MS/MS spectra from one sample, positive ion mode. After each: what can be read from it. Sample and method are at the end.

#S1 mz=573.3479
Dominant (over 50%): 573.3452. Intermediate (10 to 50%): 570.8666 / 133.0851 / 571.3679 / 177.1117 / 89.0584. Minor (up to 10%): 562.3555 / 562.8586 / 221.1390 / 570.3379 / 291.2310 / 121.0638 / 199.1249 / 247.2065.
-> No confident formula. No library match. RT = 372 s

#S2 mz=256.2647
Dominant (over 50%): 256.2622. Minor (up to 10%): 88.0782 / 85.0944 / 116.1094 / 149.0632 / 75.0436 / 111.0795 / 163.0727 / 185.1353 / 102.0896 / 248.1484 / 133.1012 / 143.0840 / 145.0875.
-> Ion formula C16H34NO+; adduct and structure open. A better scan would help confirm this. RT = 421 s

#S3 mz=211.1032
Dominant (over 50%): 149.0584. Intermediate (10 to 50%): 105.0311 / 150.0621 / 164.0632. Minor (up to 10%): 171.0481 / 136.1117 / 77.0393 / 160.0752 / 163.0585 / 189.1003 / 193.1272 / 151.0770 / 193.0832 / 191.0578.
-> Small ions: 136.1117 C9H14N+. No confident formula. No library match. RT = 101 s

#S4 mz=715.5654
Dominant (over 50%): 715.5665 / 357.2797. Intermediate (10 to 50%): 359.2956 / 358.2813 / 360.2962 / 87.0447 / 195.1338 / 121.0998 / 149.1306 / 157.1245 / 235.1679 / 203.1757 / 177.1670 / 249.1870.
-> Ion formula probably C48H75O4+. RT = 536 s

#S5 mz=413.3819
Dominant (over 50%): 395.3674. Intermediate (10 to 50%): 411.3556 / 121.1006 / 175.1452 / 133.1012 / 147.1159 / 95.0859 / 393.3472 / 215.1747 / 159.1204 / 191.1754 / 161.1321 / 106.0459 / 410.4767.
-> Small ions: 161.1321 C12H17+, 147.1159 C11H15+, 133.1012 C10H13+, 121.1006 C9H13+, 95.0859 C7H11+. No confident formula. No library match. RT = 437 s

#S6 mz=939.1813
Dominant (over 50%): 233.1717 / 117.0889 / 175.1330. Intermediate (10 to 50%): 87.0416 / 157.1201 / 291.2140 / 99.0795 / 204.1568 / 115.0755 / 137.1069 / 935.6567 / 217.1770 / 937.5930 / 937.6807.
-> Small ions: 137.1069 C8H13N2+, 115.0755 C6H11O2+. No confident formula. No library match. RT = 592 s

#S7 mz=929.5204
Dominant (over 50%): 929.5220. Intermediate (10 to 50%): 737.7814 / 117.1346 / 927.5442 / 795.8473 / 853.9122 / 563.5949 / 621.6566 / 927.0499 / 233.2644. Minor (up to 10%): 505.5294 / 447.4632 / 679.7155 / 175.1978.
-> No confident formula. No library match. RT = 571 s

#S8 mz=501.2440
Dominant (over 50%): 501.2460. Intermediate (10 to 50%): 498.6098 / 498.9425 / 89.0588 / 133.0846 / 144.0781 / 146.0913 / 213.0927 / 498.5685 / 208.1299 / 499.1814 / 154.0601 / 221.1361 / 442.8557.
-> Ion formula probably C26H38NaO8+. This ion alone may not settle the call. RT = 218 s

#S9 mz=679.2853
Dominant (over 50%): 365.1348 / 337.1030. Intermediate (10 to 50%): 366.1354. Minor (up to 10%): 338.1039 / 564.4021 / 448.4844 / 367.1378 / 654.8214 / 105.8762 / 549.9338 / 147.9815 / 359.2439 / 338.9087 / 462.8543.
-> Ranked ion formulas (unconfirmed): C36H43N2O11+, score 0.08. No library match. RT = 773 s

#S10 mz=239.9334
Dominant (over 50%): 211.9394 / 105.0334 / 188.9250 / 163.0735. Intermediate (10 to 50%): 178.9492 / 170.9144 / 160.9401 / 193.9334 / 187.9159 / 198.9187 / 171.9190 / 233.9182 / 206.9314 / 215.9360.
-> Reads as inorganic or metal-containing ion. Estimated probability 0.65. RT = 676 s

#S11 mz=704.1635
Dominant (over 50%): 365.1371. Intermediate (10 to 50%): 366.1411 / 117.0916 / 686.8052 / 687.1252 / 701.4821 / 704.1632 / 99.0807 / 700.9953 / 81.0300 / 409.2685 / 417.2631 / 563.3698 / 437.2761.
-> Small ions: 117.0916 C6H13O2+, 99.0807 C6H11O+. No confident formula. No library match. RT = 625 s

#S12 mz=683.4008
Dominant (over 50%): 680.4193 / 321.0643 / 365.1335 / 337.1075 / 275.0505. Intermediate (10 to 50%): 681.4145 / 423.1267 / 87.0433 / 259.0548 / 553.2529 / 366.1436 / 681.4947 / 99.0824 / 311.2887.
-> Ion formula probably C36H59O12+. This ion alone may not settle the call. RT = 490 s

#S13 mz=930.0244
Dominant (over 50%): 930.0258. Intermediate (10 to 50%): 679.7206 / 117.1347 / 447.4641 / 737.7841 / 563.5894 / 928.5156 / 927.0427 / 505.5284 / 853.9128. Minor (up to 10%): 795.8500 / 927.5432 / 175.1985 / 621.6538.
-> No confident formula. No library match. RT = 573 s

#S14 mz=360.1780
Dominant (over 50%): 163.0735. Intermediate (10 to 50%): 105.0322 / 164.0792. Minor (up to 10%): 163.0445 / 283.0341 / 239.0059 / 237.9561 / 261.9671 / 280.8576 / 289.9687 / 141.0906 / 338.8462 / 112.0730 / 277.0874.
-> Ion formula C20H26NO5+; adduct and structure open. A better scan would help confirm this. Much of the strong signal is not assigned to this ion. RT = 768 s

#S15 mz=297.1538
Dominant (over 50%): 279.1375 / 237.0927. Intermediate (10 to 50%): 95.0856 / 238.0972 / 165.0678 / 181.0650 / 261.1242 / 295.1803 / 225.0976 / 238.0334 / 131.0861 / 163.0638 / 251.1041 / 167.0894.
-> Small ions: 131.0861 C10H11+, 95.0856 C7H11+. No confident formula. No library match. RT = 221 s

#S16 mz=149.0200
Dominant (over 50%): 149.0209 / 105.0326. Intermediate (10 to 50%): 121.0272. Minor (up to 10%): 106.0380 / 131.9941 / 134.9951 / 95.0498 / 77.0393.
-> Losses from the precursor: NH3 to 131.9941. Small ions: 77.0393 C6H5+. No confident formula. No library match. RT = 271 s

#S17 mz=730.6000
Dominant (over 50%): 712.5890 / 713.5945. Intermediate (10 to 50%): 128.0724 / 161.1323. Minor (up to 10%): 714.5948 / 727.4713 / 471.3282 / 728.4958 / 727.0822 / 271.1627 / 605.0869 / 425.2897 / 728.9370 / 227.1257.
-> Losses from the precursor: H2O to 712.5890. Small ions: 161.1323 C12H17+. No confident formula. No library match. RT = 438 s

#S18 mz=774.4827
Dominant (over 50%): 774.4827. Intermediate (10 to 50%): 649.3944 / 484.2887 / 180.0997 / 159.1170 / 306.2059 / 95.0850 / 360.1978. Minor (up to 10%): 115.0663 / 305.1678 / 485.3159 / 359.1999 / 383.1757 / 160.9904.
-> Small ions: 159.1170 C12H15+, 95.0850 C7H11+. No confident formula. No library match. RT = 282 s

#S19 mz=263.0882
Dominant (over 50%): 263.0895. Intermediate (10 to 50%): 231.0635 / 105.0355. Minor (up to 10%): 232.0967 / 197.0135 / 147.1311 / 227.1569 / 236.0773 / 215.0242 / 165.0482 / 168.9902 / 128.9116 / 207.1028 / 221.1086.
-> Ion formula probably C12H16NaO5+. A better scan would help confirm this. RT = 197 s

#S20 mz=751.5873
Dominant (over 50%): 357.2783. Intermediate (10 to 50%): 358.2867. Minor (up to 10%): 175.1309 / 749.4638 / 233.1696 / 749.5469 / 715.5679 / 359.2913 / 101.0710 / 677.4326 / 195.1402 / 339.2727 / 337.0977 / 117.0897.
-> Likely formula C48H78O6 ([M+H]+, ion C48H79O6+). Likely class: Steroids and steroid derivatives. Estimated probability 0.83. RT = 533 s.
Fragment ions: 357.2783 C24H37O2+ | 358.2867 C24H38O2+• | 715.5679 C48H75O4+ loss of 2 H2O
Candidates for C48H78O6 [M+H]+, with the chance of each: CC(CCC(=O)O)C1CCC2C3CCC4CC(OC(=O)CCC(C)C5CCC6C7C(O)CC8CC(O)CCC8(C)C7CCC56C)CCC4(C)C3CCC12C: 0.21 | CC(CCC(=O)O)C1CCC2C3CCC4CC(OC(=O)CCC(C)C5CCC6C7CC(O)C8CC(O)CCC8(C)C7CCC56C)CCC4(C)C3CCC12C: 0.04 | CC(CCC(=O)OC1CCC2(C)C(CCC3C2CC(O)C2(C)C(C(C)CCC(=O)O)CCC32)C1)C1CCC2C3CCC4CC(O)CCC4(C)C3CCC12C: 0.03 | not listed: 0.72

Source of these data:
Sample origin: Homo sapiens
Instrument: maXis
Material: feces
Project: Danone fermentation study
